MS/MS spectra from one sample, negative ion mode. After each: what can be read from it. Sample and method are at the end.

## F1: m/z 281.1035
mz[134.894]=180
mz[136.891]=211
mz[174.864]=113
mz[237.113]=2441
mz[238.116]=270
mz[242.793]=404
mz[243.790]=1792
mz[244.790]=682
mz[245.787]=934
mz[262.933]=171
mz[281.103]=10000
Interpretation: Tentative composition C14H17O6-. CE 10.

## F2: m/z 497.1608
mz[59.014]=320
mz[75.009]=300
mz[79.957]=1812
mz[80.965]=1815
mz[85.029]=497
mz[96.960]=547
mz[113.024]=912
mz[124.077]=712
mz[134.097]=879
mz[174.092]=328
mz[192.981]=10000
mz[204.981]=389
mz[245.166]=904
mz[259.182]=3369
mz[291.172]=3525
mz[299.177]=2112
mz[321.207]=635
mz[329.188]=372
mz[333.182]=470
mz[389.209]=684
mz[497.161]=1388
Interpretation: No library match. Formula: undetermined. By mass alone: 134.097 C9H12N-, 113.024 C5H5O3-. CE 40.

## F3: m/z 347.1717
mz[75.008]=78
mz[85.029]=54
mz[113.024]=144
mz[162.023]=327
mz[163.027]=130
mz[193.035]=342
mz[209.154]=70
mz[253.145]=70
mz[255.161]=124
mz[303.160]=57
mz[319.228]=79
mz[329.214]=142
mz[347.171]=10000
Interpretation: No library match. Formula candidates: C17H23N4O4- (score 0.11, explains 84%). By mass alone: 113.024 C5H5O3-, 85.029 C4H5O2-, 75.008 C2H3O3-. Often a marker: 113.024 (hexuronic acid or hexose fragment); isomers are possible. CE 15.

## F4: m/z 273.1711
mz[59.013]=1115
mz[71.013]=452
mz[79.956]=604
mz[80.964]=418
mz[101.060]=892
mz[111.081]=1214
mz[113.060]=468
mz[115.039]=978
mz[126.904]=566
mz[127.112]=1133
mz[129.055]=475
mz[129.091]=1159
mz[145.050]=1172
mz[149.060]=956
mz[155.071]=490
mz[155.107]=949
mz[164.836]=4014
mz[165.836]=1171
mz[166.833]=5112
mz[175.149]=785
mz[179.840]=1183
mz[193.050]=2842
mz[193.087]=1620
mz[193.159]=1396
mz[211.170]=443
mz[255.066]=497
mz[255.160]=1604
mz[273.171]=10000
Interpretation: Tentative composition C14H25O5-. CE 25.

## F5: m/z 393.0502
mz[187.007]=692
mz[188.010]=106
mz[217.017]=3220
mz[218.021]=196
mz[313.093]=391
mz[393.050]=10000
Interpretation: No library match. Formula candidates: C14H17O11S- (score 0.76, explains 100%). The first would be C14H18O11S as [M-H]-. Assuming C14H17O11S-: fragment formulas: 313.093 C14H17O8-, 217.017 C8H9O5S-, 187.007 C7H7O4S-. Losses from the precursor: SO3 to 313.093, C6H8O6 to 217.017. CE 10.

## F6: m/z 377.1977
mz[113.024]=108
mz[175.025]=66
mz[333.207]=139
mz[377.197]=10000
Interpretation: C21H29O6-; most likely C21H30O6 as [M-H]-. No structure assigned. Likely class: Prenol lipids. CE 15.
Candidates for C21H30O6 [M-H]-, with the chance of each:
COC(=O)C1=CCCC2C(C)(CCC3=CC(O)OC3=O)C(C)CC(O)C12C: 9%
COC1OC(=O)C=C1C(O)CC1(C)C(C)CCC2(C)C(C(=O)O)=CCCC21 (in silico): 5%
none of these: 86%
Annotated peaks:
113.024: C5H5O3-
175.025: C6H7O6-
333.207: C20H29O4- (loss of CO2)
377.197: C21H29O6- precursor

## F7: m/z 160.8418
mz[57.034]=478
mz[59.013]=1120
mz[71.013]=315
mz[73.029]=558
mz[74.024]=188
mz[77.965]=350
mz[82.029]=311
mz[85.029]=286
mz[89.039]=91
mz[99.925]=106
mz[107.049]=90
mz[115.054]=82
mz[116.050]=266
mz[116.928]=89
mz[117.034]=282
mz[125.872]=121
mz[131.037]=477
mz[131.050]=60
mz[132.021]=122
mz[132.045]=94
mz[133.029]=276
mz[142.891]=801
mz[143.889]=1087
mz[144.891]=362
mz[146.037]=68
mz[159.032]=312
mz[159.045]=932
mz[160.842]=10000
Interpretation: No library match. Formula: undetermined. CE 50.

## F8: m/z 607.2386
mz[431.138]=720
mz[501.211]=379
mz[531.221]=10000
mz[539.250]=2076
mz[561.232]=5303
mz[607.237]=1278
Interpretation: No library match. Formula candidates: C25H39N2O15- (score 0.52, explains 100%); C23H44O16P- (score 0.35, explains 100%); C34H41O6P2- (score 0.09, explains 100%). Assuming C25H39N2O15-: fragments: 561.232 C24H37N2O13-, 531.221 C23H35N2O12-, 431.138 C15H27O14-. Losses from the precursor: CH2O2 to 561.232. CE 15.

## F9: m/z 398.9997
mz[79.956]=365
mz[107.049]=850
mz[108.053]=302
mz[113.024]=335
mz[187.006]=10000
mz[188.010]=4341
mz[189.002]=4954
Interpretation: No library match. Formula candidates: C10H11N2O13S- (score 0.17, explains 93%). CE 30.

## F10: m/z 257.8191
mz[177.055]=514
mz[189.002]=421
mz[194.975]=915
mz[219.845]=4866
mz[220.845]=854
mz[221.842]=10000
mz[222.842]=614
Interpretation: Likely inorganic or metal-containing ion. CE 25.

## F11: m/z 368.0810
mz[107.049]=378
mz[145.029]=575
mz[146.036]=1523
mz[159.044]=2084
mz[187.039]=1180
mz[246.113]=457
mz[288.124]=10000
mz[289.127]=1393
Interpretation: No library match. Formula candidates: C16H18NO7S- (score 0.80, explains 89%). The first would be C16H19NO7S as [M-H]-. Assuming C16H18NO7S-: main product ions: 288.124 C16H18NO4-, 246.113 C14H16NO3-, 187.039 C11H7O3-, 159.044 C10H7O2-, 145.029 C9H5O2-. Losses from the precursor: SO3 to 288.124. CE 50.

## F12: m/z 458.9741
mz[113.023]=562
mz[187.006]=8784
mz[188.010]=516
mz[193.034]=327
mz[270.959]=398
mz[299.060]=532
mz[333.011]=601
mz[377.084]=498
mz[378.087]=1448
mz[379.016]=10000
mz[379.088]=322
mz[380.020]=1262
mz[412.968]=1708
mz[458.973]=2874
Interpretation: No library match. Formula candidates: C16H12ClN2O8S2- (score 0.22, explains 73%). Losses from the precursor: CH2O2 to 412.968, SO3 to 379.016. CE 20.

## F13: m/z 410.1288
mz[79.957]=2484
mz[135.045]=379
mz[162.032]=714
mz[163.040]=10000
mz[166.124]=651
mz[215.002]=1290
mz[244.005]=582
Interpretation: Tentative composition C19H24NO7S-. CE 40.
Annotated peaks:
163.040: C9H7O3-
166.124: C10H16NO-
215.002: C8H7O5S-

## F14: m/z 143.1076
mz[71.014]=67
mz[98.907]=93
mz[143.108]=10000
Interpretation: Composition C8H15O2-; not identified further. A better scan would help confirm this. CE 20.

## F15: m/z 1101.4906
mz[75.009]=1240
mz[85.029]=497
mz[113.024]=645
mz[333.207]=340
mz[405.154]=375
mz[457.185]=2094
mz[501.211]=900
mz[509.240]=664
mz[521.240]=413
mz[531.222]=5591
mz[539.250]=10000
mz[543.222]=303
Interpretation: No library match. Formula: undetermined. By mass alone: 113.024 C5H5O3-, 75.009 C2H3O3-. CE 40.

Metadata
Study organism: Homo sapiens
Dataset: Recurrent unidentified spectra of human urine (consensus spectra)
